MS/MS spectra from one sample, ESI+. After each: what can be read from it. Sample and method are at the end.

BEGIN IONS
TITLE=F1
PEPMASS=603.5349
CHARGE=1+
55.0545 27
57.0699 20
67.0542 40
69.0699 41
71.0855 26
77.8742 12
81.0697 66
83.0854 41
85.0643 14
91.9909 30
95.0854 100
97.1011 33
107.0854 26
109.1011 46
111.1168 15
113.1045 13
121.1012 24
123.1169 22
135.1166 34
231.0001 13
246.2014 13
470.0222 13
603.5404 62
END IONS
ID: Candidate ion formulas, none certain: C39H71O4+ (score 0.84, explains 85%). Under C39H71O4+: fragment formulas: 135.1166 C10H15+, 123.1169 C9H15+, 121.1012 C9H13+, 111.1168 C8H15+, 109.1011 C8H13+, 107.0854 C8H11+, 97.1011 C7H13+, 95.0854 C7H11+, 85.0643 C5H9O+, 83.0854 C6H11+, 81.0697 C6H9+, 71.0855 C5H11+, 69.0699 C5H9+, 67.0542 C5H7+, 57.0699 C4H9+, 55.0545 C4H7+. Retention time: 13.9 min.

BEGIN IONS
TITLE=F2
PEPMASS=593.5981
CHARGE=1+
309.3254 23 C20H41N2+
310.3096 100 C20H40NO+
327.3373 16 C20H43N2O+
END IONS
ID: Likely CCCCCCCCCCCCCCCCCC(=O)NCCNC(=O)CCCCCCCCCCCCCCCCC or a close isomer (C38H76N2O2, [M+H]+). Class: Fatty Acyls. (p = 0.74). Retention time: 14.0 min.
Ranked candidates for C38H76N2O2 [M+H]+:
- CCCCCCCCCCCCCCCCCC(=O)NCCNC(=O)CCCCCCCCCCCCCCCCC, p=0.74
- none of these, p=0.26

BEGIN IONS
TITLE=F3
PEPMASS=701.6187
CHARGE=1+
80.9478 3
105.0697 24 C8H9+
109.1006 2
117.0695 14 C9H9+
122.0963 3
131.0854 18 C10H11+
145.1010 8 C11H13+
159.1152 3
168.7889 2
173.0357 2
187.1479 3
201.1628 3
339.2307 3
355.3005 17
367.2982 5 C26H39O+
384.3250 100 C26H42NO+
401.3520 49 C26H45N2O+
435.3917 3
665.5901 9
END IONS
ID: Tentative composition C44H81N2O4+. Class: Fatty Acyls. (p = 0.67). Retention time: 13.8 min.
Ranked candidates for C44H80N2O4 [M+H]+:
- CCCCCCC(O)CCCCCCCCCCC(=O)NCc1cccc(CNC(=O)CCCCCCCCCCC(O)CCCCCC)c1, p=0.47
- none of these, p=0.53

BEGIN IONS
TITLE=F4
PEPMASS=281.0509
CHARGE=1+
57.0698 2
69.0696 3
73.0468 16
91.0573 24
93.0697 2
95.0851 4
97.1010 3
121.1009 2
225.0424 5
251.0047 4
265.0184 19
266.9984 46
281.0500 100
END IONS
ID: Reads as siloxane background ion. (p = 0.95). Retention time: 13.9 min.

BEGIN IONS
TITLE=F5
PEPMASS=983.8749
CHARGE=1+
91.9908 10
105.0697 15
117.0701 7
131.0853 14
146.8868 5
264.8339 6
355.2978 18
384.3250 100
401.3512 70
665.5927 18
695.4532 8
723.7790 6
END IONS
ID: Low-mass fragments fit 131.0853 C10H11+, 117.0701 C9H9+, 105.0697 C8H9+. Retention time: 13.9 min.

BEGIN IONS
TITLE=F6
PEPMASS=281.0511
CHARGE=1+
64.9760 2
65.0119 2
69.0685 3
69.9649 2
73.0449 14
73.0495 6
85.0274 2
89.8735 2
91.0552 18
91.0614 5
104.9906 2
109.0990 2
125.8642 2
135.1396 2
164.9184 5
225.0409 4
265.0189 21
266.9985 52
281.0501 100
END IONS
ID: Reads as siloxane background ion. (p = 0.95). Retention time: 14.0 min.

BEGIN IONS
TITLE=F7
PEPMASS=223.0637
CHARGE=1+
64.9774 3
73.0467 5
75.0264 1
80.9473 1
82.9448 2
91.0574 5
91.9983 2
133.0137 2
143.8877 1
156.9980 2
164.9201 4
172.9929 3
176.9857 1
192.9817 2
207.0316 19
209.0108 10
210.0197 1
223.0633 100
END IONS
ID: Reads as siloxane background ion. (p = 0.95). Retention time: 13.9 min.

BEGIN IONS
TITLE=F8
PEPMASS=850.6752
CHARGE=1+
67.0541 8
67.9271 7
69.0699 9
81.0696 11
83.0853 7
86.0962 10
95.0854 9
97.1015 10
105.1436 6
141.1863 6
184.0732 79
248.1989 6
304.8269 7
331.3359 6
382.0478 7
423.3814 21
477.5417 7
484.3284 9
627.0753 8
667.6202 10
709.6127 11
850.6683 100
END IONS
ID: Low-mass fragments fit 97.1015 C7H13+, 95.0854 C7H11+, 86.0962 C5H12N+, 83.0853 C6H11+, 81.0696 C6H9+, 69.0699 C5H9+, 67.0541 C5H7+. Retention time: 13.9 min.

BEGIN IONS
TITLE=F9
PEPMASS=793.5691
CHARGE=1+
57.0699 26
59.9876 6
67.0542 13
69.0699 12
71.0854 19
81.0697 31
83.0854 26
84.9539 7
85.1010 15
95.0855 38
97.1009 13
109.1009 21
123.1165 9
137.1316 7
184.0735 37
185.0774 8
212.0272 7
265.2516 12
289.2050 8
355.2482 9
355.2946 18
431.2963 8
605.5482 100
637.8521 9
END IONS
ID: Low-mass fragments fit 123.1165 C9H15+, 109.1009 C8H13+, 97.1009 C7H13+, 95.0855 C7H11+, 85.1010 C6H13+, 83.0854 C6H11+, 81.0697 C6H9+, 71.0854 C5H11+, 69.0699 C5H9+, 67.0542 C5H7+, 57.0699 C4H9+. Retention time: 13.8 min.

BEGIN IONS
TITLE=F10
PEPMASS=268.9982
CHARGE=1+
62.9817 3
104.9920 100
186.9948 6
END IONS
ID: Likely salt cluster ion: C6H9O6Na4+. (p = 0.97). Retention time: 13.8 min.

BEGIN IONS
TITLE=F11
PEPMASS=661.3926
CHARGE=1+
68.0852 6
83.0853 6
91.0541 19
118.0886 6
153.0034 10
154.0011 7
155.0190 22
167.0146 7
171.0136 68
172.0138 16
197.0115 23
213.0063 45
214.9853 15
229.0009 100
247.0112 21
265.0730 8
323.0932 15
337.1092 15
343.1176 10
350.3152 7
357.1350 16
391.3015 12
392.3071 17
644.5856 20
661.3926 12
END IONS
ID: Low-mass fragments fit 91.0541 C7H7+, 83.0853 C6H11+. Often a marker: 91.0541 (benzyl or tropylium); isomers are possible. The spectrum may be mixed. Retention time: 14.0 min.

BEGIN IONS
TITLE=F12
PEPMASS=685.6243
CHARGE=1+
67.0469 4
83.0855 4 C6H11+
89.0078 4
91.9911 8
95.0852 5 C7H11+
105.0697 71 C8H9+
117.0692 8 C9H9+
122.0962 8 C8H12N+
131.0854 15 C10H11+
159.1167 4 C12H15+
171.0130 4
215.1305 5
355.2963 9 C20H39N2O3+
381.2766 4
384.3247 63 C26H42NO+
386.3404 100 C26H44NO+
401.3528 21 C26H45N2O+
403.3656 15
END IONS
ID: Tentative composition C44H81N2O3+. (p = 0.67). Retention time: 13.9 min.
Ranked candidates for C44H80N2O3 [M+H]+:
- CCCCCCCCCCCCCCCCCC(=O)NCc1cccc(CNC(=O)CCCCCCCCCCC(O)CCCCCC)c1, p=0.15
- CCCCCCCCCCCCCCCCCC(=O)NCc1ccc(CNC(=O)CCCCCCCCCCC(O)CCCCCC)cc1 (in silico), p=0.04
- none of these, p=0.81

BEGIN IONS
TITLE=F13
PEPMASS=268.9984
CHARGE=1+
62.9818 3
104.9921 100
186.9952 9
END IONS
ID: Likely salt cluster ion: C6H9O6Na4+. (p = 0.97). Retention time: 14.0 min.

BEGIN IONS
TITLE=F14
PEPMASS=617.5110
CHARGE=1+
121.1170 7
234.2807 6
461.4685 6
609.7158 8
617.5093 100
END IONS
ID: Tentative composition C37H70NaO5+. This scan alone may not settle the call. Retention time: 13.8 min.

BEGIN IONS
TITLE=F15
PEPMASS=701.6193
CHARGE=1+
53.9304 2
57.0697 2
95.0850 2
105.0696 22 C8H9+
117.0697 13 C9H9+
120.0807 3
122.0962 4 C8H12N+
131.0855 17 C10H11+
143.0863 2
145.1009 6 C11H13+
159.1172 2
187.1481 6 C14H19+
190.9263 2
196.9477 2
293.2015 3
355.2974 13
367.2976 5 C26H39O+
384.3253 100 C26H42NO+
401.3518 45 C26H45N2O+
401.4042 3
420.2937 2
633.4470 3
665.5926 8
END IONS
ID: Tentative composition C44H81N2O4+. Class: Fatty Acyls. (p = 0.67). Retention time: 13.9 min.
Ranked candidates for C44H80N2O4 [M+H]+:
- CCCCCCC(O)CCCCCCCCCCC(=O)NCc1cccc(CNC(=O)CCCCCCCCCCC(O)CCCCCC)c1, p=0.47
- none of these, p=0.53

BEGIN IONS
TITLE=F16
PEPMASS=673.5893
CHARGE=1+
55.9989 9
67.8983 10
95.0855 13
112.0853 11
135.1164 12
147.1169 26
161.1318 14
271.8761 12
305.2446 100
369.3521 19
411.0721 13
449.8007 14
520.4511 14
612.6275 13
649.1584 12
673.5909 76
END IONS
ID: Low-mass fragments fit 161.1318 C12H17+, 147.1169 C11H15+, 135.1164 C10H15+, 95.0855 C7H11+. Retention time: 13.9 min.

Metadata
Species: Homo sapiens
Acquired on: Thermo Q Exactive Orbitrap
Treatment: 13C3 serine tracer
Method: reversed phase C18, positive mode
Genotype: wild type
Strain: A549
Material: lung cancer cells
Time: 24 hours
Study: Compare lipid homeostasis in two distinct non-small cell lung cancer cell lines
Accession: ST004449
